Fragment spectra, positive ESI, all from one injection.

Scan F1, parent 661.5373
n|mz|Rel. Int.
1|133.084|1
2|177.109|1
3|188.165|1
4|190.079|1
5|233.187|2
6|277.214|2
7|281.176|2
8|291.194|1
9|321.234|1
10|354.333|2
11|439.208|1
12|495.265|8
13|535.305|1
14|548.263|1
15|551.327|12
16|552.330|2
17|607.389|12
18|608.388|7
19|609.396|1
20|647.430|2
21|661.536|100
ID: Tentative composition C39H74NaO6+. This scan alone may not settle the call. Observed at 732 s.

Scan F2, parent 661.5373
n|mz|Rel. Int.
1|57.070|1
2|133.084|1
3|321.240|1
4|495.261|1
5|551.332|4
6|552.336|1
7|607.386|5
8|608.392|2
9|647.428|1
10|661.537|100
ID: Tentative composition C39H74NaO6+. This scan alone may not settle the call. Observed at 739 s.

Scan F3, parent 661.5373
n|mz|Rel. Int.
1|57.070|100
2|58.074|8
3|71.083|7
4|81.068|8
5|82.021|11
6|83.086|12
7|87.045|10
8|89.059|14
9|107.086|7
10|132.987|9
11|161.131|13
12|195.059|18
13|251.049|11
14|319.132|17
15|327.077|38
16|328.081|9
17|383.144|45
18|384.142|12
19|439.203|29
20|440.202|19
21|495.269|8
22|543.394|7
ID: Tentative composition C39H74NaO6+. This scan alone may not settle the call. Observed at 740 s.

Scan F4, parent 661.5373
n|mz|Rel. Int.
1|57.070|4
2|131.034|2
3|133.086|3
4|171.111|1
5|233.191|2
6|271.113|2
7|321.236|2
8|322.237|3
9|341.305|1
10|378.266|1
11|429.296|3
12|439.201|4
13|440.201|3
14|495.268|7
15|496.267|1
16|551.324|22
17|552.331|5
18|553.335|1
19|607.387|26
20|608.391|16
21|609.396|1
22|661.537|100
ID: Tentative composition C39H74NaO6+. This scan alone may not settle the call. Observed at 730 s.

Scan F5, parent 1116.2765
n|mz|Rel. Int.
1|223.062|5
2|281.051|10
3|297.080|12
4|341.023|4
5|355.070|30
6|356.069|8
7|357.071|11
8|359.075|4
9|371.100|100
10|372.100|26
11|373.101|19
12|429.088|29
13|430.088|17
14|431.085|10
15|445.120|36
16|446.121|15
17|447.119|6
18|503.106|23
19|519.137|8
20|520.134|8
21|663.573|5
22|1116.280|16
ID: Reads as siloxane background ion. This scan alone may not settle the call. Observed at 735 s.

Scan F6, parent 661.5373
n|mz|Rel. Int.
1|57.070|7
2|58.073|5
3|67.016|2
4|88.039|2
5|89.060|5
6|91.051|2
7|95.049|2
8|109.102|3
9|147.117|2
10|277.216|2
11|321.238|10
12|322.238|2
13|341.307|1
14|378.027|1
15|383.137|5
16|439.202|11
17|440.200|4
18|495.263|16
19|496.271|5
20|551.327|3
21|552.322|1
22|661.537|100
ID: Tentative composition C39H74NaO6+. This scan alone may not settle the call. Observed at 740 s.

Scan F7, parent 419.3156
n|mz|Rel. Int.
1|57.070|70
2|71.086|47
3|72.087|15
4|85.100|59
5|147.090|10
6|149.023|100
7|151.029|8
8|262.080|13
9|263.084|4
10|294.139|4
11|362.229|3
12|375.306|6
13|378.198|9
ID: Low-mass fragments fit 71.086 C5H11+, 57.070 C4H9+. Observed at 736 s.

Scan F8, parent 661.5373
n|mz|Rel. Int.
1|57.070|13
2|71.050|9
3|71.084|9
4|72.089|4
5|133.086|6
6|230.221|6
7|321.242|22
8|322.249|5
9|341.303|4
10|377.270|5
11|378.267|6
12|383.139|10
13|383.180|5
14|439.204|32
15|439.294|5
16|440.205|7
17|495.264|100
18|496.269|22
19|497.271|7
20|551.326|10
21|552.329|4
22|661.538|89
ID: Tentative composition C39H74NaO6+. Much of the strong signal is not assigned to this ion. Observed at 731 s.

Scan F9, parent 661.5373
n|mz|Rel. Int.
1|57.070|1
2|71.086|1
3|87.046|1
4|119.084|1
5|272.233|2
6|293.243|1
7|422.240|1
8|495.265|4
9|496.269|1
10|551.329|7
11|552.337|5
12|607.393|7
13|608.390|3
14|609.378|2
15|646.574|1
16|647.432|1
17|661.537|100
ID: Tentative composition C39H74NaO6+. This scan alone may not settle the call. Observed at 738 s.

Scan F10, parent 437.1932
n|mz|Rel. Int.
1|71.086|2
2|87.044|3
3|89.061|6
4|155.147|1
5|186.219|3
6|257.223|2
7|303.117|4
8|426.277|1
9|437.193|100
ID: The ion is C24H30NaO6+. This scan alone may not settle the call. Observed at 732 s.

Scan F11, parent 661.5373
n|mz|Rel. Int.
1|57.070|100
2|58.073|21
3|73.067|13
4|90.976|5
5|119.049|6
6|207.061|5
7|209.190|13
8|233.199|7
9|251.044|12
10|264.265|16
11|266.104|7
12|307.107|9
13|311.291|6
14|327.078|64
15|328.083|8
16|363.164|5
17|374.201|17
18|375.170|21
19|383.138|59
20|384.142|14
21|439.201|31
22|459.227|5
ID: Tentative composition C39H74NaO6+. This scan alone may not settle the call. Much of the strong signal is not assigned to this ion. Observed at 741 s.

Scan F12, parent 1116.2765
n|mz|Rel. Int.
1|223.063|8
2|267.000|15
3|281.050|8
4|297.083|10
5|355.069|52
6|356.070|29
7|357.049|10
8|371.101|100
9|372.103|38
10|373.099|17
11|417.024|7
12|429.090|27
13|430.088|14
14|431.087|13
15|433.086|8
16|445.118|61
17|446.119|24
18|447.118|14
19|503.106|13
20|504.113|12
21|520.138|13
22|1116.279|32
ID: Reads as siloxane background ion. This scan alone may not settle the call. Observed at 736 s.

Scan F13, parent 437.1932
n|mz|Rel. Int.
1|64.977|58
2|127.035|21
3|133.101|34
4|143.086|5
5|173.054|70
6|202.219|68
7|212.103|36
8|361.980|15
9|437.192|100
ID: Tentative composition C24H30NaO6+. This scan alone may not settle the call. Much of the strong signal is not assigned to this ion. Observed at 739 s.

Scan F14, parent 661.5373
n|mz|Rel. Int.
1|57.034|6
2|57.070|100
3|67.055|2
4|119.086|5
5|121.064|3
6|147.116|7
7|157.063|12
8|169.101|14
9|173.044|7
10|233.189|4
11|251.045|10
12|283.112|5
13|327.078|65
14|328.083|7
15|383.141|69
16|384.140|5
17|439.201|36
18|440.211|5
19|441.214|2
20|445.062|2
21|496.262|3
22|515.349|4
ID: Tentative composition C39H74NaO6+. This scan alone may not settle the call. Observed at 739 s.

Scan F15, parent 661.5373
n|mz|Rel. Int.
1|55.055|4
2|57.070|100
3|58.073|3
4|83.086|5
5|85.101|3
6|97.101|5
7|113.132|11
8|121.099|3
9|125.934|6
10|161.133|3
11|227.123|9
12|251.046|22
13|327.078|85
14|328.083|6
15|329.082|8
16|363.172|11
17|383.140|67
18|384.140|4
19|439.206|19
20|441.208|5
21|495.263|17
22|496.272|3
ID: Tentative composition C39H74NaO6+. This scan alone may not settle the call. Observed at 730 s.

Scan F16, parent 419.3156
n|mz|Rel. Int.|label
1|57.070|20|C4H9+
2|65.039|18|C5H5+
3|69.035|11|
4|77.038|29|C6H5+
5|77.054|4|
6|93.034|19|C6H5O+
7|94.038|29|
8|105.068|25|
9|121.029|38|
10|123.034|5|
11|149.023|100|C8H5O3+
12|149.069|5|
13|154.076|4|
14|185.040|13|
15|186.047|19|
ID: C26H43O4+; most likely C26H42O4 as [M+H]+. No structure assigned. Likely class: Benzene and substituted derivatives. Observed at 736 s.
Ranked candidates for C26H42O4 [M+H]+: Octyl decyl phthalate, CCCCCCCCCCOC(=O)c1ccccc1C(=O)OCCCCCCCC: 0.08; Diisononyl phthalate, CC(C)CCCCCCOC(=O)c1ccccc1C(=O)OCCCCCCC(C)C: 0.05; Dinonyl phthalate, CCCCCCCCCOC(=O)c1ccccc1C(=O)OCCCCCCCCC: 0.03; not listed: 0.84

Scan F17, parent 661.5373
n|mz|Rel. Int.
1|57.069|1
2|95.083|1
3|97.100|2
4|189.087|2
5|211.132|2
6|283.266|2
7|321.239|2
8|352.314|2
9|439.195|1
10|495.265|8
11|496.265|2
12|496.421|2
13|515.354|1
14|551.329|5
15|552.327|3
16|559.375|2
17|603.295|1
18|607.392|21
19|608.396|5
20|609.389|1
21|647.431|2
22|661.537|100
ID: Tentative composition C39H74NaO6+. This scan alone may not settle the call. Observed at 731 s.

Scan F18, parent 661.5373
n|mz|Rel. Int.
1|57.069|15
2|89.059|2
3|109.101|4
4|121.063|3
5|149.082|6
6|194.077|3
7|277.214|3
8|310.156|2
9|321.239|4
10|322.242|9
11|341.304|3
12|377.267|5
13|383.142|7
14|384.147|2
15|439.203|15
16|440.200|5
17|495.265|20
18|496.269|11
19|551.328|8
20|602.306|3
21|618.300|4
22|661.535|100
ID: Tentative composition C39H74NaO6+. Observed at 741 s.

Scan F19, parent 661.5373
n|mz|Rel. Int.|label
1|57.070|100|C4H9+
2|58.073|6|
3|71.084|4|
4|74.046|3|
5|74.097|7|
6|85.100|5|C6H13+
7|118.078|5|
8|121.065|3|
9|147.114|9|
10|191.090|3|
11|233.189|7|C16H25O+
12|251.047|3|
13|283.265|5|
14|326.959|3|
15|327.077|52|
16|328.081|5|
17|343.312|4|
18|383.141|28|
19|384.146|6|
20|439.204|18|
21|440.200|3|
22|551.326|5|
ID: Tentative composition C39H74NaO6+. This scan alone may not settle the call. Observed at 731 s.

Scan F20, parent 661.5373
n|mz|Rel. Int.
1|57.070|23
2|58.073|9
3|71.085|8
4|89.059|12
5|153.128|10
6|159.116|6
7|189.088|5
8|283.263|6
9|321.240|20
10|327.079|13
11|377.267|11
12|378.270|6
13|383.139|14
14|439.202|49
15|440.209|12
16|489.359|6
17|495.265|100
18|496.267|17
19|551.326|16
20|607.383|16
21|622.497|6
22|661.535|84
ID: Tentative composition C39H74NaO6+. Much of the strong signal is not assigned to this ion. Observed at 732 s.

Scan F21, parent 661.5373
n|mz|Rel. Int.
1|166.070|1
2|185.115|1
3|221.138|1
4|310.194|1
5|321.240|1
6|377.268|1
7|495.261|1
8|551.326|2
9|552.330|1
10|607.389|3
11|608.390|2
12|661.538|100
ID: Tentative composition C39H74NaO6+. This scan alone may not settle the call. Observed at 740 s.

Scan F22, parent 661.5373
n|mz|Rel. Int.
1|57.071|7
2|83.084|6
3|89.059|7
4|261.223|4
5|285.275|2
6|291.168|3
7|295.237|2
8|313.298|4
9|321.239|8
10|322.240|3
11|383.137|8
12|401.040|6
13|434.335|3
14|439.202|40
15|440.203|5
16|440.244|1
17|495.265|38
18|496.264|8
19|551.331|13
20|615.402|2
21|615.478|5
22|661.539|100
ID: Tentative composition C39H74NaO6+. Observed at 738 s.

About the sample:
Sample origin: Tunicata
Instrument: 6545 Q-TOF LC/MS
Preparation in this study: Tunicate extracts, some SPE fractions, analysed on an Agilent 6545 Q-TOF LC/MS.
Method: Agilent 6545 Q-TOF LC/MS
Material: tunicate
Study: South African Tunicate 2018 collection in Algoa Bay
